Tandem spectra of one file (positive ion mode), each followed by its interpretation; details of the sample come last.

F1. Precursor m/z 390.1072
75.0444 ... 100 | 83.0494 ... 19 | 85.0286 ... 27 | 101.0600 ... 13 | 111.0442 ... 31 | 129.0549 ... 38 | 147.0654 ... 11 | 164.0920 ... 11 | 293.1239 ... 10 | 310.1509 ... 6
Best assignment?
Low-mass fragments fit 164.0920 C6H14NO4+, 147.0654 C6H11O4+, 129.0549 C6H9O3+, 111.0442 C6H7O2+, 101.0600 C5H9O2+, 85.0286 C4H5O2+, 83.0494 C5H7O+, 75.0444 C3H7O2+. Candidate ion formulas, none certain: C12H24NO11S+ (score 0.08, explains 91%). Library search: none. Retention 0.9 min.

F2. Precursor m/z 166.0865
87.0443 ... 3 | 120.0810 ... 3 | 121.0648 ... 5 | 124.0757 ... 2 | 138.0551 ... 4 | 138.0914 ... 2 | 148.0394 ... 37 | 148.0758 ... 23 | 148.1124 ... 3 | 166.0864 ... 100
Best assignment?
Likely formula C9H11NO2 ([M+H]+, ion C9H12NO2+). Retention 1.0 min.

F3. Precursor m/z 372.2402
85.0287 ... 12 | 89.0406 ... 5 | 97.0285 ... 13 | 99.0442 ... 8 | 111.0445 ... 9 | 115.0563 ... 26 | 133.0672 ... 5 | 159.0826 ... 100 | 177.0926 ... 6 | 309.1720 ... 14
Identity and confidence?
Low-mass fragments fit 111.0445 C6H7O2+, 99.0442 C5H7O2+, 97.0285 C5H5O2+, 85.0287 C4H5O2+. No confident formula. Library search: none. Retention 1.0 min.

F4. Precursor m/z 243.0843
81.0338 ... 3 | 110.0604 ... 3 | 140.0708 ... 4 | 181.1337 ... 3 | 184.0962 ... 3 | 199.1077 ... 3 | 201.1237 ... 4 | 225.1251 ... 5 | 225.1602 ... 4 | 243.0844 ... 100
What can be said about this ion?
Low-mass fragments fit 140.0708 C7H10NO2+, 110.0604 C6H8NO+, 81.0338 C5H5O+. No confident formula. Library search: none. Retention 1.1 min.

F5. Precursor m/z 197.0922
89.0599 ... 17 = C4H9O2+ | 91.0639 ... 8 | 100.0758 ... 15 = C5H10NO+ | 107.0856 ... 7 = C8H11+ | 133.1012 ... 8 | 135.1169 ... 11 | 161.0963 ... 6 | 165.0661 ... 100 = C8H9N2O2+ | 179.1061 ... 17 | 197.0924 ... 88 = C9H13N2O3+ precursor
What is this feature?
Ion formula probably C9H13N2O3+. May be an in-source fragment. (p = 0.83). Retention 1.4 min.

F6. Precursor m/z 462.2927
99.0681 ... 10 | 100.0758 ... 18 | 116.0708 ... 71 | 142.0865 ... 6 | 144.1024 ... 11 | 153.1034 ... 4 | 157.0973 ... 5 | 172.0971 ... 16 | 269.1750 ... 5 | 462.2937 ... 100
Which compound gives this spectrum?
Low-mass fragments fit 172.0971 C8H14NO3+, 157.0973 C7H13N2O2+, 144.1024 C7H14NO2+, 142.0865 C7H12NO2+, 116.0708 C5H10NO2+, 100.0758 C5H10NO+. Candidate ion formulas, none certain: C20H40N5O7+ (score 0.18, explains 83%). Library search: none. Retention 1.5 min.

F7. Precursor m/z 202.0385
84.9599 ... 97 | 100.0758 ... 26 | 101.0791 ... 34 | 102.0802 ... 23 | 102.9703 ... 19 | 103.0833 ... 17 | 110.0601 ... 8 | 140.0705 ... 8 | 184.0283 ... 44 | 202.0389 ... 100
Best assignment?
Precursor loses H2O to 184.0283. Low-mass fragments fit 110.0601 C6H8NO+. No confident formula. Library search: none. Retention 1.6 min.

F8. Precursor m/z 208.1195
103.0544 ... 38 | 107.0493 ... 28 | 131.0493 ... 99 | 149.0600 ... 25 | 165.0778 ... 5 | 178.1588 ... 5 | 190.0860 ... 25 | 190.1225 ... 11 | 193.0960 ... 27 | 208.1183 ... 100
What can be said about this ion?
Ion formula probably C9H14N5O+. The call may need more than this one scan. Retention 1.7 min.

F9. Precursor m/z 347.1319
129.0184 ... 25 = C5H5O4+ | 157.0134 ... 3 = C6H5O5+ | 169.0472 ... 4 = C6H10NaO4+ | 185.0810 ... 8 = C9H13O4+ | 201.0748 ... 6 | 229.0687 ... 16 = C8H14NaO6+ | 257.0629 ... 5 = C9H14NaO7+ | 289.0898 ... 7 = C10H18NaO8+ | 315.1059 ... 16 = C12H20NaO8+ | 347.1298 ... 100 = C13H24NaO9+ precursor
What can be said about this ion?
Ion formula probably C13H24NaO9+. (p = 0.58). Retention 1.7 min.

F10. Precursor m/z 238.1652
88.0395 ... 100 = C3H6NO2+ | 89.0599 ... 21 = C4H9O2+ | 91.0544 ... 5 = C7H7+ | 107.0704 ... 4 = C4H11O3+ | 133.0860 ... 12 | 146.0964 ... 4 | 192.1013 ... 9 | 195.1233 ... 21 = C8H19O5+ | 220.0958 ... 9 | 220.1333 ... 13
What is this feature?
Likely formula C10H23NO5 ([M+H]+, ion C10H24NO5+). (p = 0.75). Retention 1.8 min.
Candidates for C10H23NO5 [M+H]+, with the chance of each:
  2-[2-[2-[2-(2-aminoethoxy)ethoxy]ethoxy]ethoxy]ethanol, NCCOCCOCCOCCOCCO 27%
  other 73%

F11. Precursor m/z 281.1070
81.0450 ... 6 = C4H5N2+ | 122.0714 ... 27 = C6H8N3+ | 123.0793 ... 72 = C6H9N3+• | 124.0760 ... 4 | 136.0759 ... 3 = C8H10NO+ | 165.0775 ... 10 = C7H9N4O+ | 245.1292 ... 37 | 263.1396 ... 38 | 264.1259 ... 6 | 281.1075 ... 100 = C12H17N4O2S+ precursor
What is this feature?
Likely formula C12H16N4O2S ([M+H]+, ion C12H17N4O2S+). (p = 0.70). Retention 1.8 min.
Candidates, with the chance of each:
  Cc1ncc(Cn2c(C)c(CCO)sc2=O)c(N)n1 as [M+H]+ 37%
  Cc1ncc(C[n+]2csc(C(O)CO)c2C)c(N)n1 as [M]+ 9%
  other 54%

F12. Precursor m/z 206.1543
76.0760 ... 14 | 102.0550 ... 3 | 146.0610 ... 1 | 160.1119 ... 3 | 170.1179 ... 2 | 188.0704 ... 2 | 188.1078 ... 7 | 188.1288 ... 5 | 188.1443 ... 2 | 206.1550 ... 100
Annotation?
Likely formula C13H19NO ([M+H]+, ion C13H20NO+). Retention 1.9 min.

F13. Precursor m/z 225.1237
100.1122 ... 16 = C6H14N+ | 133.0761 ... 100 = C8H9N2+ | 149.0600 ... 20 = C9H9O2+ | 166.0863 ... 13 = C9H12NO2+ | 175.0869 ... 55 = C10H11N2O+ | 180.1022 ... 11 = C10H14NO2+ | 207.1145 ... 26 | 208.0968 ... 17 = C11H14NO3+ | 210.1366 ... 72 | 225.1239 ... 96 = C11H17N2O3+ precursor
What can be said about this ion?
Likely formula C11H16N2O3 ([M+H]+, ion C11H17N2O3+). (p = 0.81). Retention 2.0 min.

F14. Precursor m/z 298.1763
87.0443 ... 9 = C4H7O2+ | 136.0619 ... 31 | 186.1126 ... 10 = C9H16NO3+ | 193.0974 ... 24 = C10H13N2O2+ | 200.1284 ... 10 = C10H18NO3+ | 203.0818 ... 28 = C11H11N2O2+ | 235.1081 ... 100 = C12H15N2O3+ | 253.1204 ... 11 | 280.1921 ... 18 | 281.1483 ... 11
What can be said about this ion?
Ion formula probably C14H24N3O4+. (p = 0.72). Retention 2.4 min.

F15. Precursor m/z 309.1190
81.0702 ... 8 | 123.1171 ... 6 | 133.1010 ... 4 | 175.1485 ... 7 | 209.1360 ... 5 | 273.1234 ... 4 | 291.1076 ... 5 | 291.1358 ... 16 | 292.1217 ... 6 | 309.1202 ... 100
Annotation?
Precursor loses H2O to 291.1076. Low-mass fragments fit 81.0702 C6H9+. No confident formula. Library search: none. Retention 2.5 min.

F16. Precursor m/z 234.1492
111.0442 ... 1 = C6H7O2+ | 128.0706 ... 1 = C6H10NO2+ | 170.1173 ... 1 = C9H16NO2+ | 173.0814 ... 1 | 188.1054 ... 1 | 199.0975 ... 1 | 216.1008 ... 3 | 216.1387 ... 2 = C14H18NO+ | 217.1095 ... 2 | 234.1490 ... 100 = C14H20NO2+ precursor
Annotation?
Ion formula C14H20NO2+; adduct and structure open. A better scan would help confirm this. (p = 0.95). Retention 2.5 min.

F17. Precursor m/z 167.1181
84.9599 ... 81 | 102.9704 ... 19 | 108.0809 ... 14 = C7H10N+ | 111.0918 ... 12 = C6H11N2+ | 112.0759 ... 12 = C6H10NO+ | 125.0711 ... 24 = C6H9N2O+ | 125.1075 ... 23 = C7H13N2+ | 126.0915 ... 23 = C7H12NO+ | 149.1075 ... 91 = C9H13N2+ | 167.1181 ... 100 = C9H15N2O+ precursor
Annotation?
Likely formula C9H14N2O ([M+H]+, ion C9H15N2O+). (p = 0.82). Retention 2.7 min.

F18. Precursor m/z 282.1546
88.0395 ... 100 = C3H6NO2+ | 89.0599 ... 82 = C4H9O2+ | 133.0861 ... 55 | 148.0954 ... 10 | 151.0968 ... 6 = C6H15O4+ | 177.1127 ... 8 = C8H17O4+ | 237.1235 ... 9 | 239.1493 ... 64 = C10H23O6+ | 264.1246 ... 10 | 265.1191 ... 12
Identity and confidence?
Tentatively NC(=O)OCCOCCOCCOCCOCCO (C11H23NO7, [M+H]+). Likely class: Carboxylic acids and derivatives. (p = 0.66). Retention 2.8 min.
Candidates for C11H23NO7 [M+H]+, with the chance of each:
  NC(=O)OCCOCCOCCOCCOCCO 66%
  other 34%

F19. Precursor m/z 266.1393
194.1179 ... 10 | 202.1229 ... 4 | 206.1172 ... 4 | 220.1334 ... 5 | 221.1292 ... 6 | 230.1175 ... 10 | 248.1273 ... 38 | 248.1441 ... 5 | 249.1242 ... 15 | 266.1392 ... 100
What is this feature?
Ion formula C14H20NO4+; adduct and structure open. Retention 3.1 min.

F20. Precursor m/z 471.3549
100.1122 ... 24 = C6H14N+ | 114.0915 ... 4 = C6H12NO+ | 182.1542 ... 5 = C11H20NO+ | 209.1652 ... 13 = C12H21N2O+ | 210.1493 ... 18 = C12H20NO2+ | 227.1757 ... 5 = C12H23N2O2+ | 228.1599 ... 5 = C12H22NO3+ | 245.1864 ... 4 = C12H25N2O3+ | 453.3442 ... 8 = C24H45N4O4+ | 471.3550 ... 100 = C24H47N4O5+ precursor
Which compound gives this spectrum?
[M+H]+ of C24H46N4O5; a weak lead is NCCCCCCNC(=O)CCCCC(=O)NCCCCCCNC(=O)CCCCC(=O)O or something close to it. (p = 0.52). Retention 3.1 min.
Candidates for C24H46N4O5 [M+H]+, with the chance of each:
  NCCCCCCNC(=O)CCCCC(=O)NCCCCCCNC(=O)CCCCC(=O)O 40%
  other 60%

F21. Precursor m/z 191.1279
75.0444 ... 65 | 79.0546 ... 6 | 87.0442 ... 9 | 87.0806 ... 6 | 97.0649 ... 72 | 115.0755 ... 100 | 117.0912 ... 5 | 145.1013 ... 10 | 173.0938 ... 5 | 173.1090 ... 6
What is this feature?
Candidate ion formulas, none certain: C9H19O4+ (score 0.79, explains 73%). If right, neutral C9H18O4, [M+H]+. Assuming C9H19O4+: peaks explained: 117.0912 C6H13O2+, 115.0755 C6H11O2+, 97.0649 C6H9O+, 87.0806 C5H11O+, 87.0442 C4H7O2+, 79.0546 C6H7+, 75.0444 C3H7O2+. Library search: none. Retention 3.3 min.

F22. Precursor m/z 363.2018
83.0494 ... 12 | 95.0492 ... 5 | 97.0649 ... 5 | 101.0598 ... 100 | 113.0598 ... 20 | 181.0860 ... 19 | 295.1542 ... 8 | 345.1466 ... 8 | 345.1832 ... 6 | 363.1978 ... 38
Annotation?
Candidate ion formulas, none certain: C17H31O8+ (score 0.89, explains 90%). If right, neutral C17H30O8, [M+H]+. Assuming C17H31O8+: peaks explained: 295.1542 C16H23O5+, 181.0860 C10H13O3+, 113.0598 C6H9O2+, 101.0598 C5H9O2+, 97.0649 C6H9O+, 95.0492 C6H7O+, 83.0494 C5H7O+. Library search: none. Retention 3.5 min.

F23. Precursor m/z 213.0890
89.0599 ... 66 = C4H9O2+ | 107.0259 ... 100 = C4H8ClO+ | 107.0856 ... 8 = C8H11+ | 109.0649 ... 8 = C7H9O+ | 133.0861 ... 14 | 149.0964 ... 8 | 151.0523 ... 30 = C6H12ClO2+ | 177.0913 ... 9 | 195.1017 ... 9 | 196.1698 ... 27
What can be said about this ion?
Tentatively 2-[2-[2-(2-chloroethoxy)ethoxy]ethoxy]ethanol, OCCOCCOCCOCCCl (C8H17ClO4, [M+H]+). Likely class: Organooxygen compounds. (p = 0.53). Retention 3.7 min.
Candidates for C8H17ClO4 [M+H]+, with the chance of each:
  2-[2-[2-(2-chloroethoxy)ethoxy]ethoxy]ethanol, OCCOCCOCCOCCCl 53%
  other 47%

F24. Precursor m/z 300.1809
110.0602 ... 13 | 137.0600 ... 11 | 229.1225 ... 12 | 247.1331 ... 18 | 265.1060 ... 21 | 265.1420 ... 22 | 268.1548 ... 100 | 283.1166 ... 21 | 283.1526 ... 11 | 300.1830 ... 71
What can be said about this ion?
Precursor loses CH4O to 268.1548. Candidate ion formulas, none certain: C15H26NO5+ (score 0.83, explains 61%). Assuming C15H26NO5+: peaks explained: 268.1548 C14H22NO4+, 247.1331 C15H19O3+, 229.1225 C15H17O2+, 137.0600 C8H9O2+, 110.0602 C6H8NO+. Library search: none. Retention 3.8 min.

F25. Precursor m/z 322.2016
93.0699 ... 2 = C7H9+ | 119.0858 ... 2 = C9H11+ | 129.0185 ... 5 = C5H5O4+ | 185.0808 ... 3 = C9H13O4+ | 286.1463 ... 2 | 304.1197 ... 3 | 304.1560 ... 6 | 304.1916 ... 7 = C18H26NO3+ | 305.1458 ... 5 | 322.2014 ... 100 = C18H28NO4+ precursor
What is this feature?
Ion formula probably C18H28NO4+. (p = 0.65). Retention 3.9 min.

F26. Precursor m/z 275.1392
93.0702 ... 4 = C7H9+ | 123.0806 ... 5 = C8H11O+ | 214.1232 ... 10 = C14H16NO+ | 229.1347 ... 6 = C14H17N2O+ | 230.1174 ... 7 = C14H16NO2+ | 231.1139 ... 5 = C13H15N2O2+ | 257.0925 ... 5 | 257.1289 ... 31 = C15H17N2O2+ | 258.1127 ... 14 = C15H16NO3+ | 275.1395 ... 100 = C15H19N2O3+ precursor
Annotation?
Ion formula C15H19N2O3+; adduct and structure open. A better scan would help confirm this. (p = 0.96). Retention 3.9 min.

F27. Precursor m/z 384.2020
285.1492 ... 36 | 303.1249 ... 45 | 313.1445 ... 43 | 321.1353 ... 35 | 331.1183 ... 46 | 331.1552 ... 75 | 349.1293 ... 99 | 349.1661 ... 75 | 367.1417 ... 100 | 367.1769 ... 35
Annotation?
Likely formula C19H26O7 ([M+NH4]+, ion C19H30NO7+). Retention 4.0 min.

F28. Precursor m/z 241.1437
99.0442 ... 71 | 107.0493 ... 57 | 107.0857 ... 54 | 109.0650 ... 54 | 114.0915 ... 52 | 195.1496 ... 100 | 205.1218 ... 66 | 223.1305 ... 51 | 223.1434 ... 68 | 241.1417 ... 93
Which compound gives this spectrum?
Precursor loses 2 H2O to 205.1218. Low-mass fragments fit 109.0650 C7H9O+, 107.0857 C8H11+, 107.0493 C7H7O+, 99.0442 C5H7O2+. No confident formula. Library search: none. Retention 4.0 min.

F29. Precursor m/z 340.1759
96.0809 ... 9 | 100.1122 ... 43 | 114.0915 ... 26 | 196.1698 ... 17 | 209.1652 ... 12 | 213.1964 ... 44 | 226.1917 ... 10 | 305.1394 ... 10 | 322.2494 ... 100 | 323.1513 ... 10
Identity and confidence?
Ion formula C17H26NO6+; adduct and structure open. Retention 4.0 min.

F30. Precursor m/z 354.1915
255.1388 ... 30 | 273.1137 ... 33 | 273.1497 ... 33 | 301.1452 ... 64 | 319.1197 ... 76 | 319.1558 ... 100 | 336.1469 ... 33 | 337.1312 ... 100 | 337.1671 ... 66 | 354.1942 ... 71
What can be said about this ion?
No confident formula. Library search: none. Retention 4.0 min.

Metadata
Source given for the study: environmental samples
MS platform: Q Exactive
Study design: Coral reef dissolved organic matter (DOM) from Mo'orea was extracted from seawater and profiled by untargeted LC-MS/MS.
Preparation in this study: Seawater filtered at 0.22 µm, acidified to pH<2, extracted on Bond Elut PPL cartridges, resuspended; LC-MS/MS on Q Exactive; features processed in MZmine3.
Material: seawater DOM (PPL extract)
Setting: coral reef, Mo'orea
Method: Q Exactive LC-MS/MS, PPL extract
Dataset: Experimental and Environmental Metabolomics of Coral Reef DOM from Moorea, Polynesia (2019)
